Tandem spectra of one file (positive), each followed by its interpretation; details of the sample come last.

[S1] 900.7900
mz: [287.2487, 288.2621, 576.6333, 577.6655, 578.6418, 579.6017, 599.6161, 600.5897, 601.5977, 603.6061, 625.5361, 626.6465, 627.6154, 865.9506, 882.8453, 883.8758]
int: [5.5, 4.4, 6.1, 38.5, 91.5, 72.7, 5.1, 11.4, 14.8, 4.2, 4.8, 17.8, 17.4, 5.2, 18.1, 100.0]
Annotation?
Tentative composition C57H104NO6+. The selected precursor is its M+2 isotope peak. Eluted at 27.7 min.

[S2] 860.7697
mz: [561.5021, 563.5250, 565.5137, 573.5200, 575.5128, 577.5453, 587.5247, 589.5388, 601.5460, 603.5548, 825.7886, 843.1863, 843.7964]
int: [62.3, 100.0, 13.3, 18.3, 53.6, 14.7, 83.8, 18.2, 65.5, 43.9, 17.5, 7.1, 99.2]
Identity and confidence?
Tentative composition C54H102NO6+. Eluted at 27.7 min.

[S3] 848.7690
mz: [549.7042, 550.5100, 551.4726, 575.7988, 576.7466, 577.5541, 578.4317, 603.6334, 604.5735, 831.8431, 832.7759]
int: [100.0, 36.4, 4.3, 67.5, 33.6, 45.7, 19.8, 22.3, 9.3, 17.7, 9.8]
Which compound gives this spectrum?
Tentative composition C53H102NO6+. Eluted at 27.7 min.

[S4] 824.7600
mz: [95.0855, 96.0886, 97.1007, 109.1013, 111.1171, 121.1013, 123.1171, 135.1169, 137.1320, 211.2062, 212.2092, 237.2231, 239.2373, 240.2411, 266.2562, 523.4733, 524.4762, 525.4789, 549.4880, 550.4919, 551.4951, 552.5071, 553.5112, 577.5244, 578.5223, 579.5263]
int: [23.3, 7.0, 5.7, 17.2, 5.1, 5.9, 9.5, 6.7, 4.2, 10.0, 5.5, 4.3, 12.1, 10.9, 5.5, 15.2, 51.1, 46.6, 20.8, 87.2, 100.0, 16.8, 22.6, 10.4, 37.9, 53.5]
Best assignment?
Tentative composition C51H100NO6+. The selected precursor is its M+2 isotope peak. Eluted at 27.7 min.

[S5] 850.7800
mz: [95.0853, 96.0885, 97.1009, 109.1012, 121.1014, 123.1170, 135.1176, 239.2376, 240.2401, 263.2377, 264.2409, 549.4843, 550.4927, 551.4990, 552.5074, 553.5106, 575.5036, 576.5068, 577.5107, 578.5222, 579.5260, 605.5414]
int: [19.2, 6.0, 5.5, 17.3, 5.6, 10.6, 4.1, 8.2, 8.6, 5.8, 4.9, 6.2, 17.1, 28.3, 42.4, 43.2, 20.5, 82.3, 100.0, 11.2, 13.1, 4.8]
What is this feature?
Tentative composition C53H102NO6+. The selected precursor is its M+2 isotope peak. Eluted at 27.8 min.

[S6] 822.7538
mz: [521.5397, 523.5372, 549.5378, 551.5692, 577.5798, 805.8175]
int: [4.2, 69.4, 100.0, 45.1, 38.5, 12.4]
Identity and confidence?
Tentative composition C51H100NO6+. This scan alone may not settle the call. Eluted at 27.9 min.

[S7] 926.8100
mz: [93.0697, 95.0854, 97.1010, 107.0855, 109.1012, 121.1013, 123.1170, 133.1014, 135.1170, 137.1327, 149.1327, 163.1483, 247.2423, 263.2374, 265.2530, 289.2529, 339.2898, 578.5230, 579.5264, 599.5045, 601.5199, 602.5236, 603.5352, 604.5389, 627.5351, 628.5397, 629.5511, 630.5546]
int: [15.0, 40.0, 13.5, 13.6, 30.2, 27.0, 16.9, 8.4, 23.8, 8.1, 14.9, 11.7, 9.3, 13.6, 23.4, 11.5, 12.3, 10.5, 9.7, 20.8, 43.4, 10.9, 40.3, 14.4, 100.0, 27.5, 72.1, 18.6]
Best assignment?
Tentative composition C59H106NO6+. Eluted at 27.9 min.

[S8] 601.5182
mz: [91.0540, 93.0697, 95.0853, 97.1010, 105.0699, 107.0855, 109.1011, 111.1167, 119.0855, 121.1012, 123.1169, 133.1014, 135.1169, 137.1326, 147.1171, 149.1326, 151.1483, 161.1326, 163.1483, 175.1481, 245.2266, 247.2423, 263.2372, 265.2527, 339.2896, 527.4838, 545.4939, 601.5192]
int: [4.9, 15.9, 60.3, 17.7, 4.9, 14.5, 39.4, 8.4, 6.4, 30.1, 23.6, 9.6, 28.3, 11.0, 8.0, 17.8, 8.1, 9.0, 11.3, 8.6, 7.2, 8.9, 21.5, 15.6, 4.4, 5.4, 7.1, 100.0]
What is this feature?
Likely formula C39H70O5 ([M+H-H2O]+, ion C39H69O4+). Estimated probability 0.85. Eluted at 27.9 min.

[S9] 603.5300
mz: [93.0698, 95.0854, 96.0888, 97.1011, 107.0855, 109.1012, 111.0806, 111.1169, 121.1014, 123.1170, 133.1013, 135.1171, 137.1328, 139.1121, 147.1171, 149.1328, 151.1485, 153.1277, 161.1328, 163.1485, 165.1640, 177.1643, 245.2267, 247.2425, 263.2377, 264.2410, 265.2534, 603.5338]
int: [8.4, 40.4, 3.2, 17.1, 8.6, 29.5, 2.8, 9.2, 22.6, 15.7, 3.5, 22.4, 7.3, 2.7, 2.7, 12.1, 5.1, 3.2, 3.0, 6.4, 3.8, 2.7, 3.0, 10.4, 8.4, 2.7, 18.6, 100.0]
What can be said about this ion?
Low-mass fragments fit 121.1014 C9H13+, 109.1012 C8H13+, 95.0854 C7H11+. No formula scored well. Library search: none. Eluted at 27.9 min.

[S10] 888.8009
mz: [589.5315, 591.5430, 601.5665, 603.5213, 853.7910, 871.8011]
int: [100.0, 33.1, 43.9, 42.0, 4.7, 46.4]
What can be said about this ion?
Tentative composition C56H106NO6+. Eluted at 28.0 min.

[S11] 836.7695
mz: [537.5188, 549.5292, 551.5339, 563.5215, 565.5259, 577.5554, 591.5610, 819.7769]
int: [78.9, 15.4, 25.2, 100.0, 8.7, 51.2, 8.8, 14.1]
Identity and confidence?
Tentative composition C52H102NO6+. This scan alone may not settle the call. Eluted at 28.0 min.

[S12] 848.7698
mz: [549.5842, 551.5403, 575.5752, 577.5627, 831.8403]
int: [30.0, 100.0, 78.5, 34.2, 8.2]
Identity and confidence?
Tentative composition C53H102NO6+. Estimated probability 0.71. Eluted at 28.0 min.

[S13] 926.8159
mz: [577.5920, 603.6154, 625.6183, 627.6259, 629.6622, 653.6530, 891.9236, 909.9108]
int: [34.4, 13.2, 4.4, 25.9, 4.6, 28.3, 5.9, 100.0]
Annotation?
Tentative composition C59H108NO6+. This scan alone may not settle the call. Eluted at 28.0 min.

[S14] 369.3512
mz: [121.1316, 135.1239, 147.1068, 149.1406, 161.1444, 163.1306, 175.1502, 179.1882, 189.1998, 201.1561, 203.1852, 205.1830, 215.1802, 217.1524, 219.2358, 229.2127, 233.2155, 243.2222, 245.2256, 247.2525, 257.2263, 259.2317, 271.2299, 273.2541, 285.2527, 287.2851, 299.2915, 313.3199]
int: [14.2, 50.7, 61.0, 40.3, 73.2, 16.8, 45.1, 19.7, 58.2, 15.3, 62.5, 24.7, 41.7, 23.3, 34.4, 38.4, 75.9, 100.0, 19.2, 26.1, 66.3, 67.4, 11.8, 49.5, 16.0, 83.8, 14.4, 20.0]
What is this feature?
Tentative composition C27H45+. This scan alone may not settle the call. Much of the strong signal is not assigned to this ion. Eluted at 28.1 min.

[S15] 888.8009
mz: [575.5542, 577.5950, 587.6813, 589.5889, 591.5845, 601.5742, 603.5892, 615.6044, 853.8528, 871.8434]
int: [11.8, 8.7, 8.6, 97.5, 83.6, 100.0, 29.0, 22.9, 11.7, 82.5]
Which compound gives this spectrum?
The ion is C56H106NO6+. This scan alone may not settle the call. Eluted at 28.1 min.

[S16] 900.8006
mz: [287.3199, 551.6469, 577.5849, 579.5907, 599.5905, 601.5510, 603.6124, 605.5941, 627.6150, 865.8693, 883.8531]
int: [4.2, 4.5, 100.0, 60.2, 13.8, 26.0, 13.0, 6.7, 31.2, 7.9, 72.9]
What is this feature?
Tentative composition C57H106NO6+. Eluted at 28.1 min.

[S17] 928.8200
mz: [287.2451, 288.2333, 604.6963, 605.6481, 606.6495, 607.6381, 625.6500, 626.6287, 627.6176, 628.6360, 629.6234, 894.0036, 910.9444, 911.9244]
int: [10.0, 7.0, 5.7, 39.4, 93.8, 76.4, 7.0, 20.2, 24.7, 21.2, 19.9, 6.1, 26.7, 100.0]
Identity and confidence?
Tentative composition C59H108NO6+. The selected precursor is its M+2 isotope peak. Eluted at 28.2 min.

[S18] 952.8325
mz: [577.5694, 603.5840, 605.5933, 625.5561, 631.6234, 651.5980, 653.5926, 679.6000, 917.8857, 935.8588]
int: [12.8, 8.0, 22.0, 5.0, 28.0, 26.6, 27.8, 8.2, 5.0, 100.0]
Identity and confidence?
Tentative composition C61H110NO6+. Eluted at 28.2 min.

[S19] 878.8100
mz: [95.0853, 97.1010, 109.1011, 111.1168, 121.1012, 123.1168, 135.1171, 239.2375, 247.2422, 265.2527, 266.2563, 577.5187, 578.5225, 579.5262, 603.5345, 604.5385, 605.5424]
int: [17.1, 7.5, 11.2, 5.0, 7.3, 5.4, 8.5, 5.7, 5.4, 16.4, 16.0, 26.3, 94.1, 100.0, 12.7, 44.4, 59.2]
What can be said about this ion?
Tentative composition C55H106NO6+. The selected precursor is its M+2 isotope peak. Eluted at 28.2 min.

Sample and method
Instrument: LTQ Velos ETD
This injection: run type: pooled QC; method: LC-MS/MS lipidomics positive mode
Dataset: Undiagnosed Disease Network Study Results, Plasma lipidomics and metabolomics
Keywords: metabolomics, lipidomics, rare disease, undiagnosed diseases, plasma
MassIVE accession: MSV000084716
